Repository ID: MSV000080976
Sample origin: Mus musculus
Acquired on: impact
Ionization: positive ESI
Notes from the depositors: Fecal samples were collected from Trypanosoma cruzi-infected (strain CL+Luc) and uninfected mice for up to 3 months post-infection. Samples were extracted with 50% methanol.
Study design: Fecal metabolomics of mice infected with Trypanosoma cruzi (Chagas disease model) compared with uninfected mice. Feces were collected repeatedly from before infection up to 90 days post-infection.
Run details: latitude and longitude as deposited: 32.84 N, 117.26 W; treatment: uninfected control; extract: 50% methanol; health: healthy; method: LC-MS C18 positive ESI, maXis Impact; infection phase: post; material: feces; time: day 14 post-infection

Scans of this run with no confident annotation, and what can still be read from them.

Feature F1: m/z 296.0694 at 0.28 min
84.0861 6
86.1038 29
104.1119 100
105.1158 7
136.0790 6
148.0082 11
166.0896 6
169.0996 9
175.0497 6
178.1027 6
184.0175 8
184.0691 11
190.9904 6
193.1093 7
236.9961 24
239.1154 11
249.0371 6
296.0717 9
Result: Ion formula probably C8H20KNO6P+. A better scan would help confirm this. Some main peaks are unassigned, so the spectrum may be mixed.

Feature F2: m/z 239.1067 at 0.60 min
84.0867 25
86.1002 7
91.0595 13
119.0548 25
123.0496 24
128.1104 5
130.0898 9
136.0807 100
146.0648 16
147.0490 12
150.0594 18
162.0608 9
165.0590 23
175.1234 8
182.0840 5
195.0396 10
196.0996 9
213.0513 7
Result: Formula candidates: C8H19N2O4S+, score 0.15.

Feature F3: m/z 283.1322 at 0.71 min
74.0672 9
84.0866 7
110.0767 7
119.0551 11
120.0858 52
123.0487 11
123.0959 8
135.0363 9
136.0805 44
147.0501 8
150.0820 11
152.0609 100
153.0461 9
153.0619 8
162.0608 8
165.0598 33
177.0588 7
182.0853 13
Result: Ion formula probably C13H19N2O5+.

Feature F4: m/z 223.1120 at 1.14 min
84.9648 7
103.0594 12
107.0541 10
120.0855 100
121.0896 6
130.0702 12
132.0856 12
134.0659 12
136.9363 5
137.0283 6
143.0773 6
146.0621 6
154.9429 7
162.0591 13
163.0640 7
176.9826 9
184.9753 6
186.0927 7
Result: Formula candidates: C8H19N2O3S+, score 0.18.

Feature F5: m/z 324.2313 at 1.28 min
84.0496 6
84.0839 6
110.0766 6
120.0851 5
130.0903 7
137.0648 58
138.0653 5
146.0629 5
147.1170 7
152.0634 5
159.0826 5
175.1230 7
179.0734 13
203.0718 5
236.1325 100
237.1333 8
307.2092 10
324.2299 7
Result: Ion C17H30N3O3+, likely [M+H]+ of C17H29N3O3; structure open. Some main peaks are unassigned, so the spectrum may be mixed.

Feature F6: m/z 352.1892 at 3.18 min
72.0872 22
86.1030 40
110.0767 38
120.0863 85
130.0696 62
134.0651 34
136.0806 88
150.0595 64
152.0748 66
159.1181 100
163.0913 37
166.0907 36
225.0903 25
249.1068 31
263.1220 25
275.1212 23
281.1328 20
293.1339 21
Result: The ion is C17H26N3O5+. A better scan would help confirm this. Some main peaks are unassigned, so the spectrum may be mixed.

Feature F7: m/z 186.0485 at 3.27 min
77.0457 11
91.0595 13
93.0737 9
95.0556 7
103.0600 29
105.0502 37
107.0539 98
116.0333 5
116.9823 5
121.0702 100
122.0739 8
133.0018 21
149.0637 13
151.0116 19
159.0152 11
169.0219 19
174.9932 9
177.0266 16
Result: Losses from the precursor: NH3 to 169.0219, H2O + NH3 to 151.0116.

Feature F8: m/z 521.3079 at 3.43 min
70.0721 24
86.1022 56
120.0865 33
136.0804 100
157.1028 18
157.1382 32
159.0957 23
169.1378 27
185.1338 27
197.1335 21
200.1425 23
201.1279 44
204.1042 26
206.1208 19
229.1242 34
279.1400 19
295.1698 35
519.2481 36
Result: Low-mass fragments fit 157.1028 C12H13+.

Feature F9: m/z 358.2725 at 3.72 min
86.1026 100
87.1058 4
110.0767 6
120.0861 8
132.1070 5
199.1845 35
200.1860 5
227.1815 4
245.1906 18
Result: Ion formula probably C18H36N3O4+. Some main peaks are unassigned, so the spectrum may be mixed.

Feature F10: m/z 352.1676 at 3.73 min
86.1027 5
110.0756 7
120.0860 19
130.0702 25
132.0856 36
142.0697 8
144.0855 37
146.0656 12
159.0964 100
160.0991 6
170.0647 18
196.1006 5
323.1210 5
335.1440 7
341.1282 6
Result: The ion is C20H22N3O3+. A better scan would help confirm this. Some main peaks are unassigned, so the spectrum may be mixed.

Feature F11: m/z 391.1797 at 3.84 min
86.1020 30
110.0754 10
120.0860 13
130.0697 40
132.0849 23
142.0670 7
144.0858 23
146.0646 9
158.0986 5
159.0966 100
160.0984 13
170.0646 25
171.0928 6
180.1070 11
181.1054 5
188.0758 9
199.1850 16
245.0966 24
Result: Likely H-trp-trp-oh, NC(Cc1c[nH]c2ccccc12)C(=O)NC(Cc1c[nH]c2ccccc12)C(=O)O or a close isomer (C22H22N4O3, [M+H]+). Some main peaks are unassigned, so the spectrum may be mixed.

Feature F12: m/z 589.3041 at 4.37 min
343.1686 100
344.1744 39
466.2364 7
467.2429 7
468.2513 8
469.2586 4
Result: Tentatively C=CC1=C(C)C(CC2=NC(=Cc3[nH]c(CC4NC(=O)C(C)=C4CC)c(C)c3CCC(=O)O)C(CCC(=O)O)=C2C)NC1=O (C33H40N4O6, [M+H]+). Class: Tetrapyrroles and derivatives. (p = 0.55).
Annotated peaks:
468.2513 C26H34N3O5+
Structure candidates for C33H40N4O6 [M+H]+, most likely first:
C=CC1=C(C)C(CC2=NC(=Cc3[nH]c(CC4NC(=O)C(C)=C4CC)c(C)c3CCC(=O)O)C(CCC(=O)O)=C2C)NC1=O: 0.55
other: 0.45

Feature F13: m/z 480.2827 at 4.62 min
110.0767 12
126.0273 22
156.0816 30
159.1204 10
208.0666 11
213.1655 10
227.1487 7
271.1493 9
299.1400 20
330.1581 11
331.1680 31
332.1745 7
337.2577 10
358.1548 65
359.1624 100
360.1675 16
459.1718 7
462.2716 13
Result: Ion formula probably C26H42NO5S+. Some main peaks are unassigned, so the spectrum may be mixed.

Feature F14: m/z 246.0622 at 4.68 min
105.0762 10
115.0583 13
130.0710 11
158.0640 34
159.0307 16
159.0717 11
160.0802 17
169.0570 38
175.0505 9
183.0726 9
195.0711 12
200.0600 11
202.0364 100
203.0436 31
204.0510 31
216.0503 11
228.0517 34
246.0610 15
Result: Losses from the precursor: H2O to 228.0517, CH2O to 216.0503, C2H2O to 204.0510. Formula candidates: C10H16NO2S2+, score 0.15.

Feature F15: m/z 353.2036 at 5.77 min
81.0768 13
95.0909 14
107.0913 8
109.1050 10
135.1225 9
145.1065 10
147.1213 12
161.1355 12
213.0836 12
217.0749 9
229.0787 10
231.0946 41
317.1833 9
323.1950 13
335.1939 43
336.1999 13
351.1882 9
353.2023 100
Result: Losses from the precursor: H2O to 335.1939, CH2O to 323.1950, 2 H2O to 317.1833.

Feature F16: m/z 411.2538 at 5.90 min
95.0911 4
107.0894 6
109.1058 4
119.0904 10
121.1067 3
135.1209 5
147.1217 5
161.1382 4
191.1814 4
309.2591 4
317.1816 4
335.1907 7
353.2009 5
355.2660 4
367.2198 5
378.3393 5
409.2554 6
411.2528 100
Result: Ion formula probably C24H36NaO4+. A better scan would help confirm this.

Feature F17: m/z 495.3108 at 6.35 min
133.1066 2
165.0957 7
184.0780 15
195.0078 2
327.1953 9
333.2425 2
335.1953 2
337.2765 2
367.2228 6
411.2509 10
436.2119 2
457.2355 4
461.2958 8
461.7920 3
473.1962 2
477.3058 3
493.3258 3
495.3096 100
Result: Unassigned.

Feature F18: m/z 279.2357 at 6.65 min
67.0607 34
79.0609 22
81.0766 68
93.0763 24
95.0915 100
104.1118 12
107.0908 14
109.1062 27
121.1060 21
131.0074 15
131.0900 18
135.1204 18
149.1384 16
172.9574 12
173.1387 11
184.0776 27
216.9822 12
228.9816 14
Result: The ion is C18H31O2+. Some main peaks are unassigned, so the spectrum may be mixed.

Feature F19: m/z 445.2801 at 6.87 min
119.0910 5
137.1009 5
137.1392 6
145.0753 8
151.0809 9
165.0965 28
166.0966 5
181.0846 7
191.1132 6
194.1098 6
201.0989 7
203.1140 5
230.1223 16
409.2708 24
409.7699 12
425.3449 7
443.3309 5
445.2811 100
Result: No confident match or formula.

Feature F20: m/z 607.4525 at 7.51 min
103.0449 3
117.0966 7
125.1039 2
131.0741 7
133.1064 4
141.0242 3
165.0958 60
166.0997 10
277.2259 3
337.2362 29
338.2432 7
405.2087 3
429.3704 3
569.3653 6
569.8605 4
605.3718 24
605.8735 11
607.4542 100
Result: Ion formula probably C34H64NaO7+. A better scan would help confirm this.

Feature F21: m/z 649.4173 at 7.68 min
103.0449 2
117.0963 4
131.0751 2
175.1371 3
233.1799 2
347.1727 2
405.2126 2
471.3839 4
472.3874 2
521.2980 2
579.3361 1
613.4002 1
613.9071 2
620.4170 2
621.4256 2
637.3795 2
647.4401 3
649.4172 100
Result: Losses from the precursor: CO to 621.4256, 2 H2O to 613.4002.

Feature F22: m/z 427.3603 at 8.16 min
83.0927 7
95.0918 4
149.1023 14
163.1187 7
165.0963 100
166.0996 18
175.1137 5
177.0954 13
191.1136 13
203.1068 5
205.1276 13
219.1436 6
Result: Ion formula probably C29H47O2+. A better scan would help confirm this. Some main peaks are unassigned, so the spectrum may be mixed.

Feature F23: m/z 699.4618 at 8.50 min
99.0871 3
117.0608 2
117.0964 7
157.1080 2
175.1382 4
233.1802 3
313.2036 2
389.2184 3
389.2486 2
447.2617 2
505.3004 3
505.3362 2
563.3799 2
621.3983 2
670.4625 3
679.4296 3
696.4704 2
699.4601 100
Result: No confident match or formula.

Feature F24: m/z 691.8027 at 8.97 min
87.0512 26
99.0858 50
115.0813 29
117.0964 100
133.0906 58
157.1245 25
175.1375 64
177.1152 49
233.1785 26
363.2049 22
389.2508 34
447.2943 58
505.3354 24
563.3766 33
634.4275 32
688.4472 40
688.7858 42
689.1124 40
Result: Low-mass fragments fit 157.1245 C9H17O2+.

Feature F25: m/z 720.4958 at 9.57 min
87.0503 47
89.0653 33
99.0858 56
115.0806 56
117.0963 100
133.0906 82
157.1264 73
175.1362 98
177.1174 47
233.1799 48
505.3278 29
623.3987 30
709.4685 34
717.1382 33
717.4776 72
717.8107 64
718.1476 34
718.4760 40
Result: Ion formula probably C37H70NO12+. The call may need more than this one scan.

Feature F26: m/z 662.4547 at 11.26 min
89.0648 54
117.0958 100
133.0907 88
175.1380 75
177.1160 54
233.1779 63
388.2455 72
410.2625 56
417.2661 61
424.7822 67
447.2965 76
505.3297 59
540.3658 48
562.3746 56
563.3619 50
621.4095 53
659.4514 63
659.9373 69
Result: Ion formula probably C34H64NO11+. The call may need more than this one scan. (p = 0.54).
Annotated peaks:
233.1779 C12H25O4+
447.2965 C23H43O8+
562.3746 C32H52NO7+
563.3619 C32H51O8+ (C2H13NO3 lost)

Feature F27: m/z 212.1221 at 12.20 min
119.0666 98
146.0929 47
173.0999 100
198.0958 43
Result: Ion formula probably C10H18N3S+. A better scan would help confirm this. Some main peaks are unassigned, so the spectrum may be mixed.
